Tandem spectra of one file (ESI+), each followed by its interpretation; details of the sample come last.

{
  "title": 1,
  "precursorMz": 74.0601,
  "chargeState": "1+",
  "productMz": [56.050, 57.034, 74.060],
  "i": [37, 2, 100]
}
[M+H]+ of C3H7NO; best candidate, uncertain: Aminoacetone, CC(=O)CN. Confidence 0.52. RT 544 s. Energy setting: 40.
Annotated peaks: 74.060 precursor | 57.034 C3H5O+ (NH3 lost) | 56.050 C3H6N+ (H2O lost)
Chance of each structure for C3H7NO [M+H]+: Aminoacetone, CC(=O)CN: 0.52 | other: 0.48

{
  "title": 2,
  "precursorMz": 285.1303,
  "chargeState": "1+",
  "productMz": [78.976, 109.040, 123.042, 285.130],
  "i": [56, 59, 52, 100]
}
Best ion formula, uncertain: C12H22NaO6+. This ion alone may not settle the call. RT 537 s. Energy setting: 40.

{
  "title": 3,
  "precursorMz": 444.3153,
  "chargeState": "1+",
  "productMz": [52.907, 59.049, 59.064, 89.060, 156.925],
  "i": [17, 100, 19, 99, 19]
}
No confident formula. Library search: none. RT 534 s. Energy setting: 40.

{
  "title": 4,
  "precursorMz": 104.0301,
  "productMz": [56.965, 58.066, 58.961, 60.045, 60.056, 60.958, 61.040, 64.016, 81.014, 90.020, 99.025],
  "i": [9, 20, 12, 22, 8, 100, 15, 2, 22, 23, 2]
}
No confident formula. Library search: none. RT 534 s. Energy setting: 40.

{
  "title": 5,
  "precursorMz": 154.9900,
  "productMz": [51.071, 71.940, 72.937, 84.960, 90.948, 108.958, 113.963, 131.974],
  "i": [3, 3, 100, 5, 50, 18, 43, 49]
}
Reads as inorganic or metal-containing ion. Confidence 0.80. RT 535 s. Energy setting: 40.

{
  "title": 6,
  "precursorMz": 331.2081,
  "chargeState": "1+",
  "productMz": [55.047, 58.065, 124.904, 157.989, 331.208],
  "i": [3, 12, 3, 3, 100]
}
Best ion formula, uncertain: C15H32NaO6+. This ion alone may not settle the call. RT 538 s. Energy setting: 40.

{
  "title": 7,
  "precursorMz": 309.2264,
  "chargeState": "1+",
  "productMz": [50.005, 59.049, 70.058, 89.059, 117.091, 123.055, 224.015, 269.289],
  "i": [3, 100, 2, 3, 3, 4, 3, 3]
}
Likely PPG (5), CC(O)COC(C)COC(C)COC(C)COC(C)CO or a close isomer (C15H32O6, [M+H]+). Class: Organooxygen compounds. Confidence 0.71. RT 537 s. Energy setting: 40.
Annotated peaks: 59.049 C3H7O+
Chance of each structure for C15H32O6 [M+H]+: PPG (5), CC(O)COC(C)COC(C)COC(C)COC(C)CO: 0.38 | CC(O)COC(C)COCC(C)OCC(C)OCC(C)O: 0.06 | CC(O)COCC(C)OC(C)(C)OC(C)COCC(C)O: 0.04 | CC(O)COCC(C)OC(C)COCC(C)OC(C)CO: 0.03 | other: 0.49

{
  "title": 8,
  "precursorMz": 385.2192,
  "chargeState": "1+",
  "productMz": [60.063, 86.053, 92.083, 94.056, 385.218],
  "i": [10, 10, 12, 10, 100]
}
Ion formula C18H34NaO7+; adduct and structure open. This ion alone may not settle the call. RT 541 s. Energy setting: 40.

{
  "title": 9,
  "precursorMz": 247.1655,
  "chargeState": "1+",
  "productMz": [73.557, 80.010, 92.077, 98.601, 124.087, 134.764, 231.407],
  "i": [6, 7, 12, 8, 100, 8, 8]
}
Best ion formula, uncertain: C12H19N6+. This ion alone may not settle the call. Confidence 0.54. RT 535 s. Energy setting: 40.
Annotated peaks: 124.087 C6H10N3+

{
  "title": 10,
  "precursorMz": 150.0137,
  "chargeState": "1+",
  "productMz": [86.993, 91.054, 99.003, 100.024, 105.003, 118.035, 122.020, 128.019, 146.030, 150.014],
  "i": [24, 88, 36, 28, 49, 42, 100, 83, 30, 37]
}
Mass differences fit CO to 122.020. No confident formula. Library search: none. RT 533 s. Energy setting: 40.

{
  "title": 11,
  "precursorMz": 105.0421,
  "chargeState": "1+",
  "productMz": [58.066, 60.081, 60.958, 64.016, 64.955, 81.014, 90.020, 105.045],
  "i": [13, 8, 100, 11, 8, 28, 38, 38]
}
Ion formula C4H6N2Na+; adduct and structure open. This ion alone may not settle the call. Some main peaks are unassigned, so the spectrum may be mixed. RT 539 s. Energy setting: 40.

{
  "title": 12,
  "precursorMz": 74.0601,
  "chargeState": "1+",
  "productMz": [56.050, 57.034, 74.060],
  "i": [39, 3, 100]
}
[M+H]+ of C3H7NO; best candidate, uncertain: Aminoacetone, CC(=O)CN. Confidence 0.52. RT 533 s. Energy setting: 40.
Annotated peaks: 74.060 precursor | 57.034 C3H5O+ (NH3 lost) | 56.050 C3H6N+ (H2O lost)
Chance of each structure for C3H7NO [M+H]+: Aminoacetone, CC(=O)CN: 0.52 | other: 0.48

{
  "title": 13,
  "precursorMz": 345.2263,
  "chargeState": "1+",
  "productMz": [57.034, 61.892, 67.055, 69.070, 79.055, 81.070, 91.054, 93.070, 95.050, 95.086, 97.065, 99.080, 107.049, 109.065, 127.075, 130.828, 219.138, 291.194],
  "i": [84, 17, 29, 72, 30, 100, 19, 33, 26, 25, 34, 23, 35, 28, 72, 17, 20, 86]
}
Likely formula C18H32O6 ([M+H]+, ion C18H33O6+). Confidence 0.83. RT 541 s. Energy setting: 40.
Annotated peaks: 127.075 C7H11O2+ | 109.065 C7H9O+ | 107.049 C7H7O+ | 99.080 C6H11O+ | 97.065 C6H9O+ | 95.086 C7H11+ | 95.050 C6H7O+ | 93.070 C7H9+ | 91.054 C7H7+ | 81.070 C6H9+ | 79.055 C6H7+ | 69.070 C5H9+ | 67.055 C5H7+ | 57.034 C3H5O+
Chance of each structure for C18H32O6 [M+H]+: delta14-9-PhytoF, CCC(O)C=CC(O)C1CC(O)C(CCCCCCCC(=O)O)O1: 0.06 | delta14-10-PhytoF, CCC(O)C=CC1OC(C(O)CCCCCCCC(=O)O)CC1O: 0.06 | delta10-13-PhytoF, CCC1OC(C(O)C=CC(O)CCCCCCCC(=O)O)CC1O: 0.04 | other: 0.84

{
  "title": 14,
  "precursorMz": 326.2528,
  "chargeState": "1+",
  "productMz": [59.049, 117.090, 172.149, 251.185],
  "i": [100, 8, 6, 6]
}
Best ion formula, uncertain: C15H36NO6+. Confidence 0.50. RT 537 s. Energy setting: 40.
Annotated peaks: 251.185 C12H27O5+ (C3H9NO lost) | 117.090 C6H13O2+ | 59.049 C3H7O+
Chance of each structure for C15H32O6 [M+NH4]+: PPG (5), CC(O)COC(C)COC(C)COC(C)COC(C)CO: 0.12 | other: 0.88

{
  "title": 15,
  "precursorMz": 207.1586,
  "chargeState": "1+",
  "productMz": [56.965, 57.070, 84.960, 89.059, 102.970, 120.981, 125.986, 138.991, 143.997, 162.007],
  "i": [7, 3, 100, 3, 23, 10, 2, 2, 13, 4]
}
Best ion formula, uncertain: C10H23O4+. This spectrum alone may not be enough to confirm it. Some main peaks are unassigned, so the spectrum may be mixed. RT 542 s. Energy setting: 40.

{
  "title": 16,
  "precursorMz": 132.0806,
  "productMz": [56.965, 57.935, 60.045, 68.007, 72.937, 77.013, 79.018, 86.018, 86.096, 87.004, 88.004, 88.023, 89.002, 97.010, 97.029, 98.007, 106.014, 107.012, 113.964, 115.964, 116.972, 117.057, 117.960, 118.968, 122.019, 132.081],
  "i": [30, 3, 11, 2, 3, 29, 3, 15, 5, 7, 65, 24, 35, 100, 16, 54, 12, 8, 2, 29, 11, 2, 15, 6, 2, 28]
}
Ion formula C9H10N+; adduct and structure open. This scan alone may not settle the call. Some main peaks are unassigned, so the spectrum may be mixed. The spectrum may be mixed. RT 546 s. Energy setting: 40.

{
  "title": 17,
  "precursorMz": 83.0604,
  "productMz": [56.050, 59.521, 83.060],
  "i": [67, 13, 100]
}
Ion formula C4H7N2+; adduct and structure open. This scan alone may not settle the call. Confidence 0.97. RT 541 s. Energy setting: 40.
Annotated peaks: 83.060 precursor | 56.050 C3H6N+ (HCN lost)
Chance of each structure for C4H6N2 [M+H]+: Fomepizole, Cc1cn[nH]c1: 0.19 | 1-Methylimidazole, Cn1ccnc1: 0.05 | other: 0.76

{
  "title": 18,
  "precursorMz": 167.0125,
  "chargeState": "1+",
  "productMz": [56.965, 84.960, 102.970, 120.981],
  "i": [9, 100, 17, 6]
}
Reads as inorganic or metal-containing ion. Confidence 0.80. RT 543 s. Energy setting: 40.

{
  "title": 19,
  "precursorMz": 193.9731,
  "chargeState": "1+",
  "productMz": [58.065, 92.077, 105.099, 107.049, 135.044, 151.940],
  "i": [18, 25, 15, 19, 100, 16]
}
No confident formula. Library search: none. RT 532 s. Energy setting: 40.

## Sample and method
Organism: Canis lupus familiaris
MS platform: Thermo Q Exactive Orbitrap
Material: serum
Sample: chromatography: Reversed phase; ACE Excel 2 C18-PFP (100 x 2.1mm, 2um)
Project: Canine Diabetes - Preliminary Evaluation of Testing Methods
